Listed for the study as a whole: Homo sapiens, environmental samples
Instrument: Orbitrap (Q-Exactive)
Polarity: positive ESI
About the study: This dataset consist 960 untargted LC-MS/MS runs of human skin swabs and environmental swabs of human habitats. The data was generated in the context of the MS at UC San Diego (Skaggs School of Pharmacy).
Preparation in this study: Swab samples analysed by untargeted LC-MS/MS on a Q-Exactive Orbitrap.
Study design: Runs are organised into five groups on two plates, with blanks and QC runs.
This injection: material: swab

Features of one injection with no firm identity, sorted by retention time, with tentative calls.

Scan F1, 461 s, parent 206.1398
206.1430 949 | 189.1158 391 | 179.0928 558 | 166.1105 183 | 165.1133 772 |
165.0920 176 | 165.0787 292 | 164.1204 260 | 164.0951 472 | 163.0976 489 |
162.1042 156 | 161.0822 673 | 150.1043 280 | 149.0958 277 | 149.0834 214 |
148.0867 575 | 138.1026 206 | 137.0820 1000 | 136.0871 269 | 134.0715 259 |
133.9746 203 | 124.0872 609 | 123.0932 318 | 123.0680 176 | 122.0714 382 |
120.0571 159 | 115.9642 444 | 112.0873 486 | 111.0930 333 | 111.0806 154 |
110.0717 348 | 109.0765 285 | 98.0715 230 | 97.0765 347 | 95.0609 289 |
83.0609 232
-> Losses from the precursor: C2H7N to 161.0822. Candidate ion formulas, none certain: C10H16N5+ (score 0.78, explains 63%). If C10H16N5+: fragment formulas: 165.1133 C8H13N4+, 163.0976 C8H11N4+, 161.0822 C8H9N4+, 148.0867 C8H10N3+, 138.1026 C7H12N3+, 137.0820 C6H9N4+, 136.0871 C7H10N3+, 134.0715 C7H8N3+, 124.0872 C6H10N3+, 122.0714 C6H8N3+, 112.0873 C5H10N3+, 110.0717 C5H8N3+, 109.0765 C6H9N2+, 98.0715 C4H8N3+, 97.0765 C5H9N2+, 95.0609 C5H7N2+, 83.0609 C4H7N2+.

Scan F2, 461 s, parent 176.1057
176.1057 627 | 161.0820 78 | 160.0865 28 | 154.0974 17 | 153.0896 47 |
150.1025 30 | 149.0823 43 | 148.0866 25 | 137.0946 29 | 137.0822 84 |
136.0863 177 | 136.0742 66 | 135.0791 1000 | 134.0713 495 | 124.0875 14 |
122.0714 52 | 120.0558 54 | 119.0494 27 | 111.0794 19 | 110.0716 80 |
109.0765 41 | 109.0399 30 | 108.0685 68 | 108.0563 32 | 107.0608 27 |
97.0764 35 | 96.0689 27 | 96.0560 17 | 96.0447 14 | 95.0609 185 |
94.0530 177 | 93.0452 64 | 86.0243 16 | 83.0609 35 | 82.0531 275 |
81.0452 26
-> Tentative composition C11H14NO+. A better scan would help confirm this.

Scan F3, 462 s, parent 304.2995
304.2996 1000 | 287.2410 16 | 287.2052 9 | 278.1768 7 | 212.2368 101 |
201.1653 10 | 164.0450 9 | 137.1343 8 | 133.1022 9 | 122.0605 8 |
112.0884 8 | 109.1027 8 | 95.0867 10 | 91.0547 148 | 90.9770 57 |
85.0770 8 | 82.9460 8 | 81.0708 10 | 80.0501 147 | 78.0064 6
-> Composition C21H38N+; not identified further. A better scan would help confirm this.
Peak assignments: m/z 80.0501 C5H6N+; m/z 81.0708 C6H9+; m/z 91.0547 C7H7+; m/z 212.2368 C14H30N+ loss of C7H8; m/z 304.2996 C21H38N+ (precursor)

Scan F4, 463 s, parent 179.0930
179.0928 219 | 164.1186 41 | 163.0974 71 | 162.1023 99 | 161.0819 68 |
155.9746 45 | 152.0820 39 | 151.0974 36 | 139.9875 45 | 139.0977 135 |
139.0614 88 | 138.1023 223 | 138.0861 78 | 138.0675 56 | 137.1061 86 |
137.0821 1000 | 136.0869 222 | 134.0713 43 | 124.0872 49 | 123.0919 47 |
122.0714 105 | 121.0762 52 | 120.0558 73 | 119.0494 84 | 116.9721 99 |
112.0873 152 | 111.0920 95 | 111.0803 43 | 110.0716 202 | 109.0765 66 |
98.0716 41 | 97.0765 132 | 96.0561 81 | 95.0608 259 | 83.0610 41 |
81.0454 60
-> Ion C8H11N4O+, likely [M+H]+ of C8H10N4O; structure open.
Peak assignments: m/z 81.0454 C4H5N2+ loss of C4H6N2O; m/z 83.0610 C4H7N2+ loss of C4H4N2O; m/z 95.0608 C5H7N2+ loss of C3H4N2O; m/z 96.0561 C4H6N3+ loss of C4H5NO; m/z 97.0765 C5H9N2+ loss of C3H2N2O; m/z 98.0716 C4H8N3+ loss of C4H3NO; m/z 109.0765 C6H9N2+ loss of C2H2N2O; m/z 110.0716 C5H8N3+ loss of C3H3NO; m/z 111.0920 C6H11N2+ loss of C2N2O; m/z 112.0873 C5H10N3+ loss of C3HNO; m/z 120.0558 C6H6N3+ loss of C2H5NO; m/z 121.0762 C7H9N2+ loss of CH2N2O; m/z 122.0714 C6H8N3+ loss of C2H3NO; m/z 124.0872 C6H10N3+ loss of C2HNO; m/z 134.0713 C7H8N3+ loss of CH3NO; m/z 136.0869 C7H10N3+ loss of HNCO; m/z 137.0821 C6H9N4+ loss of C2H2O; m/z 139.0614 C5H7N4O+ loss of C3H4; m/z 161.0819 C8H9N4+ loss of H2O; m/z 179.0928 C8H11N4O+ (precursor)

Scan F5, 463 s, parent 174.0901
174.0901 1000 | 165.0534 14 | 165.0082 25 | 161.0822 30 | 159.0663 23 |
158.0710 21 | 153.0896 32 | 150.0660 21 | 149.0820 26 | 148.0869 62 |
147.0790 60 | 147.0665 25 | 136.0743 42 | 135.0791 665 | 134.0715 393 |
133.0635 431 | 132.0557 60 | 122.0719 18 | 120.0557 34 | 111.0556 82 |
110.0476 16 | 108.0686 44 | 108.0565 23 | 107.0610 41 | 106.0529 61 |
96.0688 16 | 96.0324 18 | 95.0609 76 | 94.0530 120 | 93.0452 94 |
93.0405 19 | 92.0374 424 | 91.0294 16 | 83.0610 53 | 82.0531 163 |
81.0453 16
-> Fragments with one fitting formula: 132.0557 C7H6N3+, 120.0557 C6H6N3+, 107.0610 C6H7N2+.

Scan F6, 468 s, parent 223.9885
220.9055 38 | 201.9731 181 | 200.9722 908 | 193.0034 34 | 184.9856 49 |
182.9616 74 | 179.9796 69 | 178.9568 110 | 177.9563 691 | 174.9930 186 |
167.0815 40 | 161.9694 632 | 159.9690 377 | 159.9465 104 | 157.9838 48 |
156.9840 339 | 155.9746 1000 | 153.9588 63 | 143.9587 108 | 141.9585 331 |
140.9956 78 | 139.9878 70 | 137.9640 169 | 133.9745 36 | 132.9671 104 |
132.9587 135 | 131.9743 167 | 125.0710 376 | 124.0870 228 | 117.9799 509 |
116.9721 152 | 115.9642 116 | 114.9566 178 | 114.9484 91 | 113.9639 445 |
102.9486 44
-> Reads as inorganic or metal-containing ion.

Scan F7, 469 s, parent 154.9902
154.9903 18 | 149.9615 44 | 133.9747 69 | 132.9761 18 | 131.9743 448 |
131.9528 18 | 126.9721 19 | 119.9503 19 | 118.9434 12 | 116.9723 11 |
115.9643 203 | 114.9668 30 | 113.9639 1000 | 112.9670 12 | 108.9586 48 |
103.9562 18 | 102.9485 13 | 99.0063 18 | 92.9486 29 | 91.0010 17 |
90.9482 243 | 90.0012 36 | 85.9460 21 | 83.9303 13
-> Reads as inorganic or metal-containing ion.

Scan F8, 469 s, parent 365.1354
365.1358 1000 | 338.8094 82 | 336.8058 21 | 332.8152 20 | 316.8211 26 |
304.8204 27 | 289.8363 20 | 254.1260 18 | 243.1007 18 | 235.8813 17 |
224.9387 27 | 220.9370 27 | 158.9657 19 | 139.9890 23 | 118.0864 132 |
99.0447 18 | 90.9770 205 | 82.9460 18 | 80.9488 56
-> Tentative composition C20H22NaO5+. A better scan would help confirm this.

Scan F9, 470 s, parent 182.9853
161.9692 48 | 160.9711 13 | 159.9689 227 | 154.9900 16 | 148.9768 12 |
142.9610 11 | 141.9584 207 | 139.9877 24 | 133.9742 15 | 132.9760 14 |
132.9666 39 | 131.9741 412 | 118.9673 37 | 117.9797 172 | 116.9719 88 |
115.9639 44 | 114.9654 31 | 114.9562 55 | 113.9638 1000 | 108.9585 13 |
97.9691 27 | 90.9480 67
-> Reads as inorganic or metal-containing ion.

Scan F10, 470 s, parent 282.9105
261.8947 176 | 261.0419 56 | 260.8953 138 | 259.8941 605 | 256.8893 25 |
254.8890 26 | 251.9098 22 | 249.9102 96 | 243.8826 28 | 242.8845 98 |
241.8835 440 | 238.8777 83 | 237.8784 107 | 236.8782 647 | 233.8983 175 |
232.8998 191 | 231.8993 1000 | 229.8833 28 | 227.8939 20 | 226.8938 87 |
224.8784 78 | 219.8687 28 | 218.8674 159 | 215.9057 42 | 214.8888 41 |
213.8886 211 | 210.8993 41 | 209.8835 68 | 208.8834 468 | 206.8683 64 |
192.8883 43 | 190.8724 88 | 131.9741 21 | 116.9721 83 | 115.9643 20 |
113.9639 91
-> Reads as inorganic or metal-containing ion.

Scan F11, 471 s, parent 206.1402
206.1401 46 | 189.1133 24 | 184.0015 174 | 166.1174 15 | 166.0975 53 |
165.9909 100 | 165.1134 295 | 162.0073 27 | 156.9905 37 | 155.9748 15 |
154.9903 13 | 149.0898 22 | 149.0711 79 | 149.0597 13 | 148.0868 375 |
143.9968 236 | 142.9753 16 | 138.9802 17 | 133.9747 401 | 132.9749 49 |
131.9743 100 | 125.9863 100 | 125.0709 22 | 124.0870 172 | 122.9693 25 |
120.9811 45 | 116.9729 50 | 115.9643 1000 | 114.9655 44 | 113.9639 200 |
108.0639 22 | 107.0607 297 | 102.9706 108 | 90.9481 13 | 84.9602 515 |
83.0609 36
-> Composition C10H16N5+; not identified further. A better scan would help confirm this. Some main peaks are unassigned, so the spectrum may be mixed.

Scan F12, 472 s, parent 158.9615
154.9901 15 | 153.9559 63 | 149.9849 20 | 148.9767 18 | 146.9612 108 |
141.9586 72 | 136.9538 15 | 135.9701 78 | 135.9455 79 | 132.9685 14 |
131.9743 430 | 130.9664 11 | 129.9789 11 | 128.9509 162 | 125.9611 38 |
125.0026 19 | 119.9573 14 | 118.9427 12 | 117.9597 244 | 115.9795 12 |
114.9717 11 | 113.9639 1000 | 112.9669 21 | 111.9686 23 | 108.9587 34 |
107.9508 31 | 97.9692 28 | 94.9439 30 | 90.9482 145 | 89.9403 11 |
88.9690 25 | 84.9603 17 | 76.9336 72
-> Reads as inorganic or metal-containing ion.

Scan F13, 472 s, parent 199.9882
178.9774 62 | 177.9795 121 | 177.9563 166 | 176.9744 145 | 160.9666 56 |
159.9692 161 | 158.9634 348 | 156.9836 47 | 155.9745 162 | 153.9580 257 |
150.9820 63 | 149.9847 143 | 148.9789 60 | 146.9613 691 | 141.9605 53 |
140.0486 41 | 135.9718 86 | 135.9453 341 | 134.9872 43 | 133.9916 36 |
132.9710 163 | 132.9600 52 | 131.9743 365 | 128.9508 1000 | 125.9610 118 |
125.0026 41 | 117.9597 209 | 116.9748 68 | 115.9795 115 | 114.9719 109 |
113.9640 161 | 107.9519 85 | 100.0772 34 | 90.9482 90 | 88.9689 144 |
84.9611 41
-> Reads as inorganic or metal-containing ion.

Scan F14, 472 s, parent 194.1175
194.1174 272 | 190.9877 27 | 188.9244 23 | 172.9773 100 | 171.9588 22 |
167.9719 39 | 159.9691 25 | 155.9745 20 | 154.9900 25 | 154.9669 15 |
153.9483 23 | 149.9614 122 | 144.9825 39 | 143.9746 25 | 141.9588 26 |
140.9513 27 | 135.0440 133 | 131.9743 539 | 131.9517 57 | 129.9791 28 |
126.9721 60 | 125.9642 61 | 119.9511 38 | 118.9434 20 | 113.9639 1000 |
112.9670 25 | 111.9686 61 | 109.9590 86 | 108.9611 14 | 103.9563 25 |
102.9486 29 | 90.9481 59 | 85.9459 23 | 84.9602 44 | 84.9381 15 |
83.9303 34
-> Tentative composition C11H16NO2+. Some main peaks are unassigned, so the spectrum may be mixed.

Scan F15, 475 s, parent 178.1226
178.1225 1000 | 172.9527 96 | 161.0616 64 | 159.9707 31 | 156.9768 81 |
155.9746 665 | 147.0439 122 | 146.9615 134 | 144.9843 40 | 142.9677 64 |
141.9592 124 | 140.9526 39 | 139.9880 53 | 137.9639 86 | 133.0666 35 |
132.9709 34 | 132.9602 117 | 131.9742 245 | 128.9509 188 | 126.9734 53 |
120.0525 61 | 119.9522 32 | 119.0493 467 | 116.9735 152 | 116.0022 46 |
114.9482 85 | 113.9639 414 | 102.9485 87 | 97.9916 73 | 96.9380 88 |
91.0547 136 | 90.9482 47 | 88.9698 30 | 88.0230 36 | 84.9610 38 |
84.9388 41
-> Tentative composition C11H16NO+. Some main peaks are unassigned, so the spectrum may be mixed.

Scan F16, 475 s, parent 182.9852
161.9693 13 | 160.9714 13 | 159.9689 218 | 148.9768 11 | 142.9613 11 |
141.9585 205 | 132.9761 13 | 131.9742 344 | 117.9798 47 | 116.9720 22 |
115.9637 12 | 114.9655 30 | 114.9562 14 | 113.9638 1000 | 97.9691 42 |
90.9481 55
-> Reads as inorganic or metal-containing ion.
